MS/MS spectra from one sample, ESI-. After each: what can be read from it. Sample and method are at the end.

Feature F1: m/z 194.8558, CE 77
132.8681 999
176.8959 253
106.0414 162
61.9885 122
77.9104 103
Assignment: Reads as inorganic or metal-containing ion. Estimated probability 0.80. Retention time: 190 s.

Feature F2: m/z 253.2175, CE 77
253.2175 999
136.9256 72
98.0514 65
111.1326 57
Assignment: Composition C16H29O2-; not identified further. Possibly formed in the source. Retention time: 193 s.

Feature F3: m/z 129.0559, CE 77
129.0561 999 precursor
111.0455 386 C6H7O2- (H2O lost)
94.9640 201
57.0347 170 C3H5O- (C3H4O2 lost)
Assignment: C6H9O3-; most likely C6H10O3 as [M-H]-. No structure assigned. Estimated probability 0.80. Retention time: 192 s.
Chance of each structure for C6H10O3 [M-H]-: 2-hydroxyhexanedial, O=CCCCC(O)C=O, p=0.28; 2-hydroxy-2-methylpentanedial, CC(O)(C=O)CCC=O, p=0.08; 3,6-dihydroxyhex-1-en-1-one, O=C=CC(O)CCCO, p=0.06; other, p=0.58

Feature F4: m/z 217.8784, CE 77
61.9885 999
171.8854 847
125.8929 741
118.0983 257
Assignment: Reads as inorganic or metal-containing ion. Estimated probability 0.80. Retention time: 191 s.

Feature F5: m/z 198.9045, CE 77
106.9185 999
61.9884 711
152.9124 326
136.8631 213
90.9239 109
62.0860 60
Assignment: Reads as inorganic or metal-containing ion. Estimated probability 0.80. Retention time: 192 s.

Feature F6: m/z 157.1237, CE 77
59.0139 999 C2H3O2- (C7H14 lost)
157.1240 918 precursor
64.0068 154
65.0146 151
113.0620 130
Assignment: C9H17O2-; most likely C9H18O2 as [M-H]-. No structure assigned. Estimated probability 0.82. The spectrum may be mixed. Retention time: 192 s.
Chance of each structure for C9H18O2 [M-H]-: Heptyl acetate, CCCCCCCOC(C)=O, p=0.28; other, p=0.72

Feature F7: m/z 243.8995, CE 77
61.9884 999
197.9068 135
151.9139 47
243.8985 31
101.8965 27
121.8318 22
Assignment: Reads as inorganic or metal-containing ion. This scan alone may not settle the call. Estimated probability 0.78. Retention time: 193 s.

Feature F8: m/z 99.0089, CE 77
99.0089 999 precursor
55.0191 880 C3H3O- (CO2 lost)
66.9839 207
Assignment: C4H3O3-; most likely C4H4O3 as [M-H]-. No structure assigned. This scan alone may not settle the call. Estimated probability 0.89. Retention time: 191 s.
Chance of each structure for C4H4O3 [M-H]-: Succinic anhydride, O=C1CCC(=O)O1, p=0.14; 4-oxooxetane-2-carbaldehyde, O=CC1CC(=O)O1, p=0.08; other, p=0.78

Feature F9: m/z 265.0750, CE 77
59.0140 999 C2H3O2-
96.9604 152 HO4S- (C10H16O2 lost)
233.2185 100
79.9577 90
Assignment: C10H17O6S-; most likely C10H18O6S as [M-H]-. No structure assigned. This scan alone may not settle the call. Estimated probability 0.76. Retention time: 190 s.

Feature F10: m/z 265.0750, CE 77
59.0139 999 C2H3O2-
96.9603 137 HO4S- (C10H16O2 lost)
251.9568 78
184.9889 74
63.0029 70
Assignment: Tentative composition C10H17O6S-. Estimated probability 0.54. Retention time: 193 s.

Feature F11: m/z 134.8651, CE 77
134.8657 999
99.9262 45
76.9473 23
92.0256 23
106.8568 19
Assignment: Reads as inorganic or metal-containing ion. Estimated probability 0.65. The spectrum may be mixed. Retention time: 192 s.

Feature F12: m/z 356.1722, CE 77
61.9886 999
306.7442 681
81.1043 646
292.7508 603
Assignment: Tentative composition C17H26NO7-. This scan alone may not settle the call. Some main peaks are unassigned, so the spectrum may be mixed. Retention time: 192 s.

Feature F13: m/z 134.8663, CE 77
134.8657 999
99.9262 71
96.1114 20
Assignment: Reads as inorganic or metal-containing ion. This scan alone may not settle the call. Estimated probability 0.78. The spectrum may be mixed. Retention time: 189 s.

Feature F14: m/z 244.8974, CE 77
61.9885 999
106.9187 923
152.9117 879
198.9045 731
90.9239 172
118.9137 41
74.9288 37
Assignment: Reads as inorganic or metal-containing ion. Estimated probability 0.80. Retention time: 192 s.

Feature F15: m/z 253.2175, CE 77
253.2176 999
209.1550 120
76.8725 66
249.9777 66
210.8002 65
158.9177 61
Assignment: Composition C16H29O2-; not identified further. Possibly formed in the source. Retention time: 189 s.

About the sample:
MS platform: Thermo Orbitrap Exploris 240
Run type: pooled QC
Sample: material: Bacterial cells
Title: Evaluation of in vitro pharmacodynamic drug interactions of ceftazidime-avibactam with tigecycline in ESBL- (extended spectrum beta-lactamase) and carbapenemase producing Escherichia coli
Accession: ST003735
